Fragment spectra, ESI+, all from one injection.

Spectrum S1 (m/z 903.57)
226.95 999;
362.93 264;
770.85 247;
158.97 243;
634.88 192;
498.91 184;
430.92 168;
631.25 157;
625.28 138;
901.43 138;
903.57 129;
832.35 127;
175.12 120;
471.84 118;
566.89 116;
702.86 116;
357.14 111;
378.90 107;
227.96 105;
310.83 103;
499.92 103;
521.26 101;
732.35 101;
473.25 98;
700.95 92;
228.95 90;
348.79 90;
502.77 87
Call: Ion formula probably C55H75N4O7+. This scan alone may not settle the call. Retention 11.3 min.

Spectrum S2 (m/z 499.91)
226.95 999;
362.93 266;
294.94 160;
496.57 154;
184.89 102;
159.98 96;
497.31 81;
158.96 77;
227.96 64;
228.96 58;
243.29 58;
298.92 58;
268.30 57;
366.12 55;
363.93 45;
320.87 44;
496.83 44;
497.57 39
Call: Reads as inorganic or metal-containing ion. This scan alone may not settle the call. Confidence 0.61. Retention 12.0 min.

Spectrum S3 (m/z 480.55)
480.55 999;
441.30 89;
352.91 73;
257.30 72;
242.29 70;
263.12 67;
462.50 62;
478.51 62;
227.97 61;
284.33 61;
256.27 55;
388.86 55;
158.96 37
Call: Ion formula probably C33H70N+. This scan alone may not settle the call. Retention 11.6 min.

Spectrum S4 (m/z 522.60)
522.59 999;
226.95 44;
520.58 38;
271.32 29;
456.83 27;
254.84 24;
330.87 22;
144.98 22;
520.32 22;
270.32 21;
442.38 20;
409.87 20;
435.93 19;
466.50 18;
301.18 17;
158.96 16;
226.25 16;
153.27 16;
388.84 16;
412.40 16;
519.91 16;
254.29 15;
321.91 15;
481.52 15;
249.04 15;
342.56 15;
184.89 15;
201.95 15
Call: Ion formula probably C36H76N+. This scan alone may not settle the call. Retention 12.3 min.

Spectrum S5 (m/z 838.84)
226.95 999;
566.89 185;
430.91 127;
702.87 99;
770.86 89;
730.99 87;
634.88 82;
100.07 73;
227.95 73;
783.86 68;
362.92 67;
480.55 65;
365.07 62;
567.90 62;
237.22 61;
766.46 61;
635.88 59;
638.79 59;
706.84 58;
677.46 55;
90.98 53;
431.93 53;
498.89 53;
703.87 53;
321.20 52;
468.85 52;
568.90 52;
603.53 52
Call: Reads as salt cluster ion (C12H8O20F6Na11+). This scan alone may not settle the call. Confidence 0.91. Retention 10.7 min.

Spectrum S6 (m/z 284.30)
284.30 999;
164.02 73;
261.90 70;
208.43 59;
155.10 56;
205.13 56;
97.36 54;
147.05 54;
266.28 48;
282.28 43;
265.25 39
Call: Ion formula probably C18H38NO+. This scan alone may not settle the call. Retention 10.6 min.

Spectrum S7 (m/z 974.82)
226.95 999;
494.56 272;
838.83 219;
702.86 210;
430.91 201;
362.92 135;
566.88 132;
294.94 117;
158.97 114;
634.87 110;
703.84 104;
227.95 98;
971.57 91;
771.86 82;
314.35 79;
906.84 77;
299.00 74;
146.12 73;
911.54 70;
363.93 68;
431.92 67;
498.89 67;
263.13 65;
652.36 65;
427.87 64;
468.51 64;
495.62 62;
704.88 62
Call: Ion formula probably C63H108NO6+. This scan alone may not settle the call. Retention 12.4 min.

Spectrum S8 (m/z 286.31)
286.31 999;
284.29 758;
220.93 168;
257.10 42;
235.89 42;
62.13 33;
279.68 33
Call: Ion formula probably C18H40NO+. This scan alone may not settle the call. Retention 9.1 min.

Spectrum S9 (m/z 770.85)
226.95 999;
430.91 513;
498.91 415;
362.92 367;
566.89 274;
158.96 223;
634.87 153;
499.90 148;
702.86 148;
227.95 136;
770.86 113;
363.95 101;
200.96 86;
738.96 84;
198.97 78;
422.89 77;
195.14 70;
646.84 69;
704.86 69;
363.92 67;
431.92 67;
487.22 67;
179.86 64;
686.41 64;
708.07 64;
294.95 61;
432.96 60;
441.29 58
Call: Reads as salt cluster ion (C11H7O18F6Na10+). This scan alone may not settle the call. Confidence 0.88. Retention 11.2 min.

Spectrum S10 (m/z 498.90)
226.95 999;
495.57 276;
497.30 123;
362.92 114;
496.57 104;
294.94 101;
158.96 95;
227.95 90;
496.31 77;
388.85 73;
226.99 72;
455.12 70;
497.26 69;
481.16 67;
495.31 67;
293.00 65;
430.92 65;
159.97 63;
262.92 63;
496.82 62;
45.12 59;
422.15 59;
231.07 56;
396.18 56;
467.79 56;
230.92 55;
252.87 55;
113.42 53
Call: Reads as inorganic or metal-containing ion. This scan alone may not settle the call. Confidence 0.64. Retention 10.4 min.

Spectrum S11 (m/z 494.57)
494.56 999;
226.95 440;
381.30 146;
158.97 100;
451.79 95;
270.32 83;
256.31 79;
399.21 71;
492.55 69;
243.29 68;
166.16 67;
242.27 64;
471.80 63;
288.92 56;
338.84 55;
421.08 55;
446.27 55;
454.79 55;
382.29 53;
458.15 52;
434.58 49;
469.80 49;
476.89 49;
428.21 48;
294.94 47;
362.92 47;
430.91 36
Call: Ion formula probably C34H72N+. This scan alone may not settle the call. Retention 10.8 min.

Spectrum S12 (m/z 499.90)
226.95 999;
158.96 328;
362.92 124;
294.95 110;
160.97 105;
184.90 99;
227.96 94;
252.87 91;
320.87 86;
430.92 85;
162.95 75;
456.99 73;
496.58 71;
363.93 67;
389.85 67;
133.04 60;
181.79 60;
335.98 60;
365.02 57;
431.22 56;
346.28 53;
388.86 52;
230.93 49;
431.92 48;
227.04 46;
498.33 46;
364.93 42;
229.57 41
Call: Reads as inorganic or metal-containing ion. This scan alone may not settle the call. Confidence 0.61. Retention 11.5 min.

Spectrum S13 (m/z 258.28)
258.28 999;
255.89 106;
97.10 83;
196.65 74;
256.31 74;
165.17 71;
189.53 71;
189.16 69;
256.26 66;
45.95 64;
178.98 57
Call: Ion formula probably C16H36NO+. This scan alone may not settle the call. Retention 7.8 min.

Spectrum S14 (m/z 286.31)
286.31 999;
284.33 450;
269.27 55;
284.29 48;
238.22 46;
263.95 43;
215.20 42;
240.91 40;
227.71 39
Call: Ion formula probably C18H40NO+. This scan alone may not settle the call. Retention 7.3 min.

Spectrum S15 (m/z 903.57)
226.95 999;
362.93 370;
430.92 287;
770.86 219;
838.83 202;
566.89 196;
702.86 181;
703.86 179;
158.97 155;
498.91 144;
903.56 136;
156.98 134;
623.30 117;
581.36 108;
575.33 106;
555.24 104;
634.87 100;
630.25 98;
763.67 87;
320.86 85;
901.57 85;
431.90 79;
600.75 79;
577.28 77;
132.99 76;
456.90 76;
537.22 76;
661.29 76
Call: Ion formula probably C55H75N4O7+. This scan alone may not settle the call. Retention 11.5 min.

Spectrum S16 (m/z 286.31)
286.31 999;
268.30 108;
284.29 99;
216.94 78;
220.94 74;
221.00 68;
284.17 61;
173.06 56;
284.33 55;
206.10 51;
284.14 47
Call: The ion is C18H40NO+. This scan alone may not settle the call. Retention 7.1 min.

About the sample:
Species: Cyanobacteria
Mass spectrometer: maXis
Preparation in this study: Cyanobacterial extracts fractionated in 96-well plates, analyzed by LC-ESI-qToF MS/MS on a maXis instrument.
Method: LC-ESI-qToF MS/MS, maXis
Study: Cyanobacteria
